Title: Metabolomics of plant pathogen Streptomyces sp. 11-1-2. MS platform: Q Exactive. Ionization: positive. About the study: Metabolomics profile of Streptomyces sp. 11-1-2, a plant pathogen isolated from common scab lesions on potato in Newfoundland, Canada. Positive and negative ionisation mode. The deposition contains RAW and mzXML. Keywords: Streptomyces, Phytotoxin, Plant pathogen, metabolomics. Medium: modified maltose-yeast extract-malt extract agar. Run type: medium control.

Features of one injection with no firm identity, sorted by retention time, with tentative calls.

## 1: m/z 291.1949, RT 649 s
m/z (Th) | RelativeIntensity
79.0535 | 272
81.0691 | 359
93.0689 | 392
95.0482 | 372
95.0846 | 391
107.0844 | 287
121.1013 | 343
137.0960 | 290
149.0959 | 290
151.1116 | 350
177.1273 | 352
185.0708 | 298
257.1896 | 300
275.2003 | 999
The ion is C18H27O3+. (p = 0.99).
Peak formulas, by exact mass: 79.0535 = C6H7+; 81.0691 = C6H9+; 121.1013 = C9H13+; 137.0960 = C9H13O+; 149.0959 = C10H13O+; 151.1116 = C10H15O+; 177.1273 = C12H17O+

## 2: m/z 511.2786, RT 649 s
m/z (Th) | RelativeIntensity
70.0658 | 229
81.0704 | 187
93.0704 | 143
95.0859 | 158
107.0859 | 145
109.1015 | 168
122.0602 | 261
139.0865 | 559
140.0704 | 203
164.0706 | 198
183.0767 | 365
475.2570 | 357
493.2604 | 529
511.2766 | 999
By mass alone: 140.0704 C7H10NO2+, 139.0865 C7H11N2O+, 122.0602 C7H8NO+, 109.1015 C8H13+, 107.0859 C8H11+, 95.0859 C7H11+, 93.0704 C7H9+, 81.0704 C6H9+.

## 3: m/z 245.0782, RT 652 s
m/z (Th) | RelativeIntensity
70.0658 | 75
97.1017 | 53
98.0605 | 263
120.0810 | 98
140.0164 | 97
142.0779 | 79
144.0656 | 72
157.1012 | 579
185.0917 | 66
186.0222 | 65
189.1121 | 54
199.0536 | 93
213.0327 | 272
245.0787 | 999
By mass alone: 144.0656 C6H10NO3+, 98.0605 C5H8NO+.

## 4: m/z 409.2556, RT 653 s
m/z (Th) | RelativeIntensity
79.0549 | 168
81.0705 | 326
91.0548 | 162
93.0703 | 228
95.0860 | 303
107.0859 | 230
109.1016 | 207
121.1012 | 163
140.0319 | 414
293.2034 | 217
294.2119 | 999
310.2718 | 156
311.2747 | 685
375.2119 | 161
By mass alone: 121.1012 C9H13+, 109.1016 C8H13+, 107.0859 C8H11+, 95.0860 C7H11+, 93.0703 C7H9+, 91.0548 C7H7+, 81.0705 C6H9+. Possible markers: 91.0548 (benzyl or tropylium).

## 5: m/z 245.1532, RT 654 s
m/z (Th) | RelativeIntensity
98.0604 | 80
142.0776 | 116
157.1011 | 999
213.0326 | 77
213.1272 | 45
Ion C16H21O2+, likely [M+H]+ of C16H20O2; structure open. (p = 0.78).
Peak formulas, by exact mass: 142.0776 = C11H10+•; 157.1011 = C12H13+; 213.1272 = C15H17O+
Possible structures for C16H22O3 [M+H-H2O]+ (probability): fencibutirol, CCC(C(=O)O)C1(O)CCC(c2ccccc2)CC1 0.11; something else 0.89

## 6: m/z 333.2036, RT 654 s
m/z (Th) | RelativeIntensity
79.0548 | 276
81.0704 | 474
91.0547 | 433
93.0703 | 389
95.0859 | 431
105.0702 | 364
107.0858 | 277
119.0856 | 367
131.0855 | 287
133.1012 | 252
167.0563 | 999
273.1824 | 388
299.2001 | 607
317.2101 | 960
Tentative composition C18H30NaO4+. This ion alone may not settle the call. (p = 0.62).
Peak formulas, by exact mass: 79.0548 = C6H7+; 81.0704 = C6H9+; 91.0547 = C7H7+; 93.0703 = C7H9+; 95.0859 = C7H11+; 105.0702 = C8H9+; 107.0858 = C8H11+; 119.0856 = C9H11+; 131.0855 = C10H11+; 133.1012 = C10H13+; 273.1824 = C16H26NaO2+

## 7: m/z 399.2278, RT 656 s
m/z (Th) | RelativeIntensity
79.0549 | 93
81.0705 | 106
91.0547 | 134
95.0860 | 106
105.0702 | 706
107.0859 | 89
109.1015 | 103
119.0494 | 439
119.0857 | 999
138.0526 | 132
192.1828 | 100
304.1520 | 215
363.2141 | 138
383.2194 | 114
Tentative composition C23H31N2O4+. (p = 0.73).
Peak formulas, by exact mass: 79.0549 = C6H7+; 81.0705 = C6H9+; 91.0547 = C7H7+; 95.0860 = C7H11+; 105.0702 = C8H9+; 107.0859 = C8H11+; 109.1015 = C8H13+; 119.0494 = C8H7O+; 119.0857 = C9H11+

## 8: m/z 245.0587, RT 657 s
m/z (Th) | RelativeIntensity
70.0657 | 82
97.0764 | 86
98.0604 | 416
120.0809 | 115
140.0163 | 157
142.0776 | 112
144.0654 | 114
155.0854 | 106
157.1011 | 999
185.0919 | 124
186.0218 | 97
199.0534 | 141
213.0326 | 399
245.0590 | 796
Tentative composition C9H13N2O4S+. (p = 0.59).
Peak formulas, by exact mass: 70.0657 = C4H8N+; 97.0764 = C5H9N2+; 98.0604 = C5H8NO+; 120.0809 = C8H10N+; 140.0163 = C6H6NOS+; 144.0654 = C6H10NO3+; 185.0919 = C8H13N2O3+; 186.0218 = C7H8NO3S+; 199.0534 = C8H11N2O2S+; 213.0326 = C8H9N2O3S+; 245.0590 = C9H13N2O4S+ (precursor)

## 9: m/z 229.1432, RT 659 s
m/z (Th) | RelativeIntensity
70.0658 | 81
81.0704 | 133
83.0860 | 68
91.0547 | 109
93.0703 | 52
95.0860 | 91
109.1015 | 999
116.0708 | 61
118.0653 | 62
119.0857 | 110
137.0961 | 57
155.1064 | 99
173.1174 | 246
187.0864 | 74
Ion C12H21O4+, likely [M+H]+ of C12H20O4; structure open. (p = 0.88).
Peak formulas, by exact mass: 81.0704 = C6H9+; 83.0860 = C6H11+; 91.0547 = C7H7+; 93.0703 = C7H9+; 95.0860 = C7H11+; 109.1015 = C8H13+; 119.0857 = C9H11+; 137.0961 = C9H13O+; 155.1064 = C9H15O2+; 173.1174 = C9H17O3+

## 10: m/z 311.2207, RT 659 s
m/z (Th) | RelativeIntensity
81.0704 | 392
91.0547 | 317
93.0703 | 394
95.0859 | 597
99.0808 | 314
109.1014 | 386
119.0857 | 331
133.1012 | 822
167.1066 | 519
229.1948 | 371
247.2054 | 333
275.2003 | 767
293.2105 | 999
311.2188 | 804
Ranked ion formulas (unconfirmed): C18H31O4+ (88% of fragment height). If C18H31O4+: assigned ions: 293.2105 C18H29O3+, 275.2003 C18H27O2+, 247.2054 C17H27O+, 229.1948 C17H25+, 167.1066 C10H15O2+, 133.1012 C10H13+, 119.0857 C9H11+, 109.1014 C8H13+, 99.0808 C6H11O+, 95.0859 C7H11+, 93.0703 C7H9+, 91.0547 C7H7+, 81.0704 C6H9+. Neutral losses: H2O to 293.2105, 2 H2O to 275.2003, CH2O2 + H2O to 247.2054.

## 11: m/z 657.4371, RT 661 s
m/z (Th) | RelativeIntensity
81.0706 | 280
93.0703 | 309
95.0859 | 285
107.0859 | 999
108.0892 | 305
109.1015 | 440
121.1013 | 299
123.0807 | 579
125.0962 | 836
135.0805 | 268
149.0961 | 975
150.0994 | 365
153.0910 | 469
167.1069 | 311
By mass alone: 167.1069 C10H15O2+, 149.0961 C10H13O+, 135.0805 C9H11O+, 125.0962 C8H13O+, 123.0807 C8H11O+, 121.1013 C9H13+, 109.1015 C8H13+, 107.0859 C8H11+, 95.0859 C7H11+, 93.0703 C7H9+.

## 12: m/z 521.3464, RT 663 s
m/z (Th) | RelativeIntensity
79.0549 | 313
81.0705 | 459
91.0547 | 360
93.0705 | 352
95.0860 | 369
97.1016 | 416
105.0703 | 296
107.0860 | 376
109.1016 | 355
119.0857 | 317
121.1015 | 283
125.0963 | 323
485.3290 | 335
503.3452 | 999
By mass alone: 125.0963 C8H13O+, 121.1015 C9H13+, 119.0857 C9H11+, 109.1016 C8H13+, 107.0860 C8H11+, 105.0703 C8H9+, 97.1016 C7H13+, 95.0860 C7H11+, 93.0705 C7H9+, 91.0547 C7H7+. Possible markers: 91.0547 (benzyl or tropylium).

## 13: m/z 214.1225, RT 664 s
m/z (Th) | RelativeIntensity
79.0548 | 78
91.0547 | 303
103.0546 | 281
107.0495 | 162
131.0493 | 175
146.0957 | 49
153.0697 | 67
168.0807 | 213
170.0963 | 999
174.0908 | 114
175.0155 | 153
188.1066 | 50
Ion C14H16NO+, likely [M+H]+ of C14H15NO; structure open. (p = 0.82).
Peak formulas, by exact mass: 79.0548 = C6H7+; 91.0547 = C7H7+; 103.0546 = C8H7+; 107.0495 = C7H7O+; 131.0493 = C9H7O+; 146.0957 = C10H12N+; 153.0697 = C12H9+; 168.0807 = C12H10N+; 170.0963 = C12H12N+; 174.0908 = C11H12NO+; 188.1066 = C12H14NO+

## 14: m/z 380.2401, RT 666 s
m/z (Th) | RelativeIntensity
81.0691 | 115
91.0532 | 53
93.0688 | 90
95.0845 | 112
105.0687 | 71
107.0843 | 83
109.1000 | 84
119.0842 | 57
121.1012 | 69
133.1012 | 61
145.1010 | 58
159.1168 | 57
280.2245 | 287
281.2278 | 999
By mass alone: 159.1168 C12H15+, 145.1010 C11H13+, 133.1012 C10H13+, 121.1012 C9H13+.

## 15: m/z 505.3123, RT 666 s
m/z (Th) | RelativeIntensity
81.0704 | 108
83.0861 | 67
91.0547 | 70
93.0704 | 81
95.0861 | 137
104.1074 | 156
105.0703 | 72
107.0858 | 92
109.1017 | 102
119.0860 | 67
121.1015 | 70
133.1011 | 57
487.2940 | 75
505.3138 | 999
Ranked ion formulas (unconfirmed): C24H45N2O9+ (87% of fragment height). By mass alone: 133.1011 C10H13+, 121.1015 C9H13+, 119.0860 C9H11+, 109.1017 C8H13+, 107.0858 C8H11+, 105.0703 C8H9+, 104.1074 C5H14NO+, 95.0861 C7H11+, 93.0704 C7H9+, 91.0547 C7H7+, 83.0861 C6H11+, 81.0704 C6H9+. Possible markers: 104.1074 (choline), 91.0547 (benzyl or tropylium).

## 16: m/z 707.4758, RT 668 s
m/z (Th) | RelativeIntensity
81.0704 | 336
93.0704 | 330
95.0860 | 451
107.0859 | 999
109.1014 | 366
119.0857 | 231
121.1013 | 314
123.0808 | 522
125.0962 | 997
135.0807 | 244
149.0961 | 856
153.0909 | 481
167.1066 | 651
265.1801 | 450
By mass alone: 149.0961 C10H13O+, 135.0807 C9H11O+, 125.0962 C8H13O+, 123.0808 C8H11O+, 121.1013 C9H13+, 119.0857 C9H11+, 109.1014 C8H13+, 107.0859 C8H11+, 95.0860 C7H11+, 93.0704 C7H9+, 81.0704 C6H9+.

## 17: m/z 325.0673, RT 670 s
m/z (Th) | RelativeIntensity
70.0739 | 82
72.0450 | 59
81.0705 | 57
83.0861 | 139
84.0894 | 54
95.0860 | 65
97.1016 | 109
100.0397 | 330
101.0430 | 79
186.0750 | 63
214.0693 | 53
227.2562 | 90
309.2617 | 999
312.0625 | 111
By mass alone: 100.0397 C4H6NO2+, 97.1016 C7H13+, 95.0860 C7H11+, 83.0861 C6H11+, 81.0705 C6H9+.

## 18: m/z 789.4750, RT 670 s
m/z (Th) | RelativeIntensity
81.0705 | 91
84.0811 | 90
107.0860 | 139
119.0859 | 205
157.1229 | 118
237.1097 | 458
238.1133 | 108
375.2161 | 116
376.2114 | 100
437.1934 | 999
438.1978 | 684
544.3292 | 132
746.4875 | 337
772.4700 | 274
By mass alone: 157.1229 C9H17O2+, 119.0859 C9H11+, 107.0860 C8H11+, 84.0811 C5H10N+.

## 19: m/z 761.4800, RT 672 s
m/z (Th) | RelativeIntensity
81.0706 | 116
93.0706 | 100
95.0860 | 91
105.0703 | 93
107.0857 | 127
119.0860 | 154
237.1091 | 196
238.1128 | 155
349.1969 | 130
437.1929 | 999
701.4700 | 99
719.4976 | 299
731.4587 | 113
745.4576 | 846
By mass alone: 119.0860 C9H11+, 107.0857 C8H11+, 105.0703 C8H9+, 95.0860 C7H11+.

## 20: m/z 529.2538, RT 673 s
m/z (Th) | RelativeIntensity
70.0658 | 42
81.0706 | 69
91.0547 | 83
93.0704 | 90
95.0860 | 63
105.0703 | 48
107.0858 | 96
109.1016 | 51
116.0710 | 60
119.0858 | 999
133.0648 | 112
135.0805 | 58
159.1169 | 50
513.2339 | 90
Tentative composition C28H37N2O8+. This scan alone may not settle the call. (p = 0.76).
Peak formulas, by exact mass: 70.0658 = C4H8N+; 81.0706 = C6H9+; 91.0547 = C7H7+; 93.0704 = C7H9+; 95.0860 = C7H11+; 105.0703 = C8H9+; 107.0858 = C8H11+; 109.1016 = C8H13+; 116.0710 = C5H10NO2+; 119.0858 = C9H11+; 133.0648 = C9H9O+; 135.0805 = C9H11O+; 159.1169 = C12H15+

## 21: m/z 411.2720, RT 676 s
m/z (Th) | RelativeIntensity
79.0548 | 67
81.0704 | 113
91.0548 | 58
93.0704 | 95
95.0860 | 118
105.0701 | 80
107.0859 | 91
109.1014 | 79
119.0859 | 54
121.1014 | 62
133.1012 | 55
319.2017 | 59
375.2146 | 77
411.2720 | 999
By mass alone: 133.1012 C10H13+, 121.1014 C9H13+, 119.0859 C9H11+, 109.1014 C8H13+, 107.0859 C8H11+, 105.0701 C8H9+, 95.0860 C7H11+, 93.0704 C7H9+, 91.0548 C7H7+, 81.0704 C6H9+, 79.0548 C6H7+. Possible markers: 91.0548 (benzyl or tropylium).

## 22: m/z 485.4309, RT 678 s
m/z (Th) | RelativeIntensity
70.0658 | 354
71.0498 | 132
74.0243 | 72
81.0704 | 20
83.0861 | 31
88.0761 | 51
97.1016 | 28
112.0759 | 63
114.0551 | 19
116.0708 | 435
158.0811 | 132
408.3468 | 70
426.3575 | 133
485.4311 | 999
Neutral losses: C3H9N to 426.3575. By mass alone: 158.0811 C7H12NO3+, 116.0708 C5H10NO2+, 112.0759 C6H10NO+, 97.1016 C7H13+, 88.0761 C4H10NO+, 83.0861 C6H11+.

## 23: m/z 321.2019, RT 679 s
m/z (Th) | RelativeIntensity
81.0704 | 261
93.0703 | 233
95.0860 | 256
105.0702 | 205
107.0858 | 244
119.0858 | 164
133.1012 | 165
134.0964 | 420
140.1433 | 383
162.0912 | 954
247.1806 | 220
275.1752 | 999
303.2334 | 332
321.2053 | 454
By mass alone: 140.1433 C9H18N+, 119.0858 C9H11+, 107.0858 C8H11+, 105.0702 C8H9+, 95.0860 C7H11+, 93.0703 C7H9+, 81.0704 C6H9+.

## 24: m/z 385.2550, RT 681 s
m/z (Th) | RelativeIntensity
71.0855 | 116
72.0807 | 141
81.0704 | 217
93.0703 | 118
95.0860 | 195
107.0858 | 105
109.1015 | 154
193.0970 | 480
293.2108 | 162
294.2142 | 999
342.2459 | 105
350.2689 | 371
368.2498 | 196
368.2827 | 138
By mass alone: 109.1015 C8H13+, 107.0858 C8H11+, 95.0860 C7H11+, 93.0703 C7H9+, 81.0704 C6H9+, 72.0807 C4H10N+, 71.0855 C5H11+.

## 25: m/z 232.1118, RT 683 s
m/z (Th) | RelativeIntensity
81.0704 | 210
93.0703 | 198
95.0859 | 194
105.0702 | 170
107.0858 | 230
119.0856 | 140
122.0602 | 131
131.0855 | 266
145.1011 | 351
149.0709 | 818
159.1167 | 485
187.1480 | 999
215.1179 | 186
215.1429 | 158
By mass alone: 107.0858 C8H11+, 105.0702 C8H9+, 95.0859 C7H11+, 93.0703 C7H9+, 81.0704 C6H9+.

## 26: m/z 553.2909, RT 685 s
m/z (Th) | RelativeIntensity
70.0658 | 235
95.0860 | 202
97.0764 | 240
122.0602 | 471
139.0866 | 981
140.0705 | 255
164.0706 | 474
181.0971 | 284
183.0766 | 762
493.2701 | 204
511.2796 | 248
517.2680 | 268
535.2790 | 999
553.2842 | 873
Neutral losses: C2H4O2 to 493.2701. By mass alone: 140.0705 C7H10NO2+, 139.0866 C7H11N2O+, 122.0602 C7H8NO+, 97.0764 C5H9N2+, 95.0860 C7H11+.

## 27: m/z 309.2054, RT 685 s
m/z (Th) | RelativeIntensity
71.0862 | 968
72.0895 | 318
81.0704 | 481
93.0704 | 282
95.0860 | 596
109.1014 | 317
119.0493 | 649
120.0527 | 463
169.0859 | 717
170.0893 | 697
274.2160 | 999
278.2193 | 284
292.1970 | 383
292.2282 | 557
By mass alone: 109.1014 C8H13+, 95.0860 C7H11+, 93.0704 C7H9+, 81.0704 C6H9+.

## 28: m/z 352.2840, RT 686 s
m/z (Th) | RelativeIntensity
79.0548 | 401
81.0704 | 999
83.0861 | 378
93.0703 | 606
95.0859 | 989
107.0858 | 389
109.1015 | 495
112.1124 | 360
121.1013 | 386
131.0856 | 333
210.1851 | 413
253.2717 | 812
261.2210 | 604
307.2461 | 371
The ion is C21H38NO3+. (p = 0.98).
Peak formulas, by exact mass: 79.0548 = C6H7+; 81.0704 = C6H9+; 83.0861 = C6H11+; 93.0703 = C7H9+; 95.0859 = C7H11+; 107.0858 = C8H11+; 109.1015 = C8H13+; 112.1124 = C7H14N+; 121.1013 = C9H13+; 131.0856 = C10H11+; 210.1851 = C13H24NO+; 261.2210 = C18H29O+

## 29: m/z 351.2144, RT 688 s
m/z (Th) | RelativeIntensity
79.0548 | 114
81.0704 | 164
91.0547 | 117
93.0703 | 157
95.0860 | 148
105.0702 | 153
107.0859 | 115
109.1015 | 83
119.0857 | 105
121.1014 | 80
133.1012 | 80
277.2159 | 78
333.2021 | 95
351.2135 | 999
Ion C18H32NaO5+, likely [M+Na]+ of C18H32O5; structure open. (p = 0.80).
Peak formulas, by exact mass: 79.0548 = C6H7+; 81.0704 = C6H9+; 91.0547 = C7H7+; 93.0703 = C7H9+; 95.0860 = C7H11+; 105.0702 = C8H9+; 107.0859 = C8H11+; 109.1015 = C8H13+; 119.0857 = C9H11+; 121.1014 = C9H13+; 133.1012 = C10H13+; 277.2159 = C18H29O2+; 351.2135 = C18H32NaO5+ (precursor)
